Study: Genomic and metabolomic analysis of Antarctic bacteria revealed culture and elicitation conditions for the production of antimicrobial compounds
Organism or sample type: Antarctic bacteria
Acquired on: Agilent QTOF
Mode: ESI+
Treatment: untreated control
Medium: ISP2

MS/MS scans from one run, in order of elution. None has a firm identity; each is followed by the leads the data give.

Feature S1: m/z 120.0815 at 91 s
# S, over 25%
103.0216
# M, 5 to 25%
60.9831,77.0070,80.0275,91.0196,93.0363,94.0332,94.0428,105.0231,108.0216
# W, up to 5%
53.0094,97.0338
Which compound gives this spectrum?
Best ion formula, uncertain: C8H10N+. This scan alone may not settle the call.

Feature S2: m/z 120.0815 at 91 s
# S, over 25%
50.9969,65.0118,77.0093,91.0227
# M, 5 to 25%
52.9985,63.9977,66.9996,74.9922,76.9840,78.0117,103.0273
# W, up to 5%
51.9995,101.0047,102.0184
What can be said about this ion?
Best ion formula, uncertain: C8H10N+. This scan alone may not settle the call. Some main peaks are unassigned, so the spectrum may be mixed.

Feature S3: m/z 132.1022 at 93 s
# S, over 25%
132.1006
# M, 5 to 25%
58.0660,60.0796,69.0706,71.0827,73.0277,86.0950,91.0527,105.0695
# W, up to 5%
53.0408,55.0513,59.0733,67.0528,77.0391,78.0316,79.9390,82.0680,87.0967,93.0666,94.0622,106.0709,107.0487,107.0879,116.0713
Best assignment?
Likely formula C6H13NO2 ([M+H]+, ion C6H14NO2+).
Annotated peaks: 58.0660 = C3H8N+ (C3H6O2 lost) | 60.0796 = C3H10N+ (C3H4O2 lost) | 67.0528 = C5H7+ (CH7NO2 lost) | 69.0706 = C5H9+ (CH5NO2 lost) | 73.0277 = C3H5O2+ (C3H9N lost) | 86.0950 = C5H12N+ (CH2O2 lost) | 116.0713 = C5H10NO2+ (CH4 lost) | 132.1006 = C6H14NO2+ precursor

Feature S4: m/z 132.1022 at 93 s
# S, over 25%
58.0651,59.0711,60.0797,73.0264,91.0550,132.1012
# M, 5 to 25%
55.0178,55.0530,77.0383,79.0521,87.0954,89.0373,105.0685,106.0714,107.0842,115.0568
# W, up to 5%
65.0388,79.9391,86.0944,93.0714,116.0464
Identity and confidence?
The ion is C6H14NO2+. This scan alone may not settle the call.
Chance of each structure: (2-hydroxy-3-oxopropyl)-trimethylazanium, C[N+](C)(C)CC(O)C=O as [M]+: 17% | Beta-alanine betaine, C[N+](C)(C)CCC(=O)[O-] as [M+H]+: 13% | none of these: 70%
Annotated peaks: 55.0178 = C3H3O+ (C3H11NO lost) | 55.0530 = C4H7+ (C2H7NO2 lost) | 58.0651 = C3H8N+ (C3H6O2 lost) | 60.0797 = C3H10N+ (C3H4O2 lost) | 65.0388 = C5H5+ (CH9NO2 lost) | 132.1012 = C6H14NO2+ precursor

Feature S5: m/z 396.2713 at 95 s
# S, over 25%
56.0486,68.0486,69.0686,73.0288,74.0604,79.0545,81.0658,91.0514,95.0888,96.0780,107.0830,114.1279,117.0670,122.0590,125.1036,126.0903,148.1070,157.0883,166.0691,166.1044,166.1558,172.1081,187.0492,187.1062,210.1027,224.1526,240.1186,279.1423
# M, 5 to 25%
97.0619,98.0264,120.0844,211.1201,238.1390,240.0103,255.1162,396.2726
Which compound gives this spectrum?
Best ion formula, uncertain: C22H38NO5+.

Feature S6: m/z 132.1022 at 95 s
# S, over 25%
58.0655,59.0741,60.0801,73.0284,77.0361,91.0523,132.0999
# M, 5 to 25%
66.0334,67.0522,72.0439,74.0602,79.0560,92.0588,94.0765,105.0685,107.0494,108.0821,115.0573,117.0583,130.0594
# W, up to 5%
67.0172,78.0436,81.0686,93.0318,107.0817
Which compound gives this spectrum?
Formula candidates: C6H14NO2+ (score 0.17, explains 49%). Mass differences fit C3H9N to 73.0284. Small ions: 74.0602 C3H8NO+, 73.0284 C3H5O2+, 72.0439 C3H6NO+, 60.0801 C3H10N+, 58.0655 C3H8N+.

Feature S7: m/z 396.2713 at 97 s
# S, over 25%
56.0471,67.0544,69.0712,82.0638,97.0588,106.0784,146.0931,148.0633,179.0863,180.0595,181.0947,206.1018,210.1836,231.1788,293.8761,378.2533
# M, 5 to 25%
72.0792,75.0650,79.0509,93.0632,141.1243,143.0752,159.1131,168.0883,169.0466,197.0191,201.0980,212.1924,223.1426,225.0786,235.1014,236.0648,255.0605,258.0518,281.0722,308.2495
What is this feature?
Small ions: 72.0792 C4H10N+, 69.0712 C5H9+, 67.0544 C5H7+.

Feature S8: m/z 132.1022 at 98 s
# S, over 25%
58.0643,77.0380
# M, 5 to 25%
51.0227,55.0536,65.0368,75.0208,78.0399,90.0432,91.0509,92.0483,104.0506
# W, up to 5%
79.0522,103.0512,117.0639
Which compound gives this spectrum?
The ion is C6H14NO2+. This scan alone may not settle the call.
Annotated peaks: 51.0227 = C4H3+ (C2H11NO2 lost) | 55.0536 = C4H7+ (C2H7NO2 lost) | 58.0643 = C3H8N+ (C3H6O2 lost) | 65.0368 = C5H5+ (CH9NO2 lost)

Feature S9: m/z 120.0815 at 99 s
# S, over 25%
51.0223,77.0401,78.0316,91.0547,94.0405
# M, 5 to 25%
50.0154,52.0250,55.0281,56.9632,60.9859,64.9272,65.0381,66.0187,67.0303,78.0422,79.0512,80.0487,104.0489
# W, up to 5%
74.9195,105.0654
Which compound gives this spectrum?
The ion is C8H10N+. This scan alone may not settle the call.

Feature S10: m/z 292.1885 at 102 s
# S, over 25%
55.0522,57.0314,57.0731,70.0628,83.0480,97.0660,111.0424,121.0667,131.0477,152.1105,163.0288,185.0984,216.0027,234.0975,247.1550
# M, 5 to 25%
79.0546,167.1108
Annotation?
Best ion formula, uncertain: C17H26NO3+. This scan alone may not settle the call. Some main peaks are unassigned, so the spectrum may be mixed.

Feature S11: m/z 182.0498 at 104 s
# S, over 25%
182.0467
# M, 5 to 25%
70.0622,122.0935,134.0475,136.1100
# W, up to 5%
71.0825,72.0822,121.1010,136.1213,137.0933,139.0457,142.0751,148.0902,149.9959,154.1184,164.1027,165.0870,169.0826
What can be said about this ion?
Mass differences fit CH4S to 134.0475. Small ions: 72.0822 C4H10N+.

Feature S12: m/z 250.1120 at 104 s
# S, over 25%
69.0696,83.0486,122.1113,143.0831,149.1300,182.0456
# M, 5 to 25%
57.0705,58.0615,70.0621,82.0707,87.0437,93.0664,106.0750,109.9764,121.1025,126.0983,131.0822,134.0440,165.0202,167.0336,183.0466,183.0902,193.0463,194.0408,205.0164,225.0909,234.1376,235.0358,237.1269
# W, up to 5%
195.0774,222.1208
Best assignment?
The ion is C11H16N5S+. This scan alone may not settle the call. Some main peaks are unassigned, so the spectrum may be mixed.

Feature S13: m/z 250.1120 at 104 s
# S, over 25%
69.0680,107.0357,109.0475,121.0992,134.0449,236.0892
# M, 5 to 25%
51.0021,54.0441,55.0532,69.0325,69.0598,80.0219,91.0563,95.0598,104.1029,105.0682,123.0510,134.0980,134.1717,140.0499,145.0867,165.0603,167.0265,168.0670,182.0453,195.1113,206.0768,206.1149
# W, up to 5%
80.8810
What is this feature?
Likely formula C11H15N5S ([M+H]+, ion C11H16N5S+). Likely class: Imidazopyrimidines. This scan alone may not settle the call.
Chance of each structure for C11H15N5S [M+H]+: N-(3-methylbut-2-enyl)-2-methylsulfanyl-7H-purin-6-amine, CSc1nc(NCC=C(C)C)c2[nH]cnc2n1: 22% | none of these: 78%
Annotated peaks: 55.0532 = C4H7+ | 91.0563 = C4H11S+ | 95.0598 = C5H7N2+ | 105.0682 = C8H9+ | 107.0357 = C4H3N4+ | 134.0449 = C5H4N5+

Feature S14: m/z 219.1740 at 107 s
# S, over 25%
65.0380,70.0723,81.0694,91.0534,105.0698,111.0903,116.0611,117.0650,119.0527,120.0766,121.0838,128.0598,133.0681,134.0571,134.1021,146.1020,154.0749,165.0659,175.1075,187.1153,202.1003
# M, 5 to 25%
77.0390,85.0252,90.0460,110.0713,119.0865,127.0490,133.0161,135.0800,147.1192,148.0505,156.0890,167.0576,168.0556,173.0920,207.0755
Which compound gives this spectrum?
Best ion formula, uncertain: C15H23O+. Some main peaks are unassigned, so the spectrum may be mixed.

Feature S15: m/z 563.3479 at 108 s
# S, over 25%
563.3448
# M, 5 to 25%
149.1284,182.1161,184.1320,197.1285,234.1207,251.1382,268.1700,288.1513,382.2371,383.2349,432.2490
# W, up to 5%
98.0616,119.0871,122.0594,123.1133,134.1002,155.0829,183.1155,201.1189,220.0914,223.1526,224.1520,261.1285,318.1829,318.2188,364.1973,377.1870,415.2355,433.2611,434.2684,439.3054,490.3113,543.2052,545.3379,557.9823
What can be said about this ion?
Formula candidates: C34H47N2O5+ (score 0.41, explains 83%); C31H51N2O5S+ (score 0.24, explains 88%). Mass differences fit H2O to 545.3379.
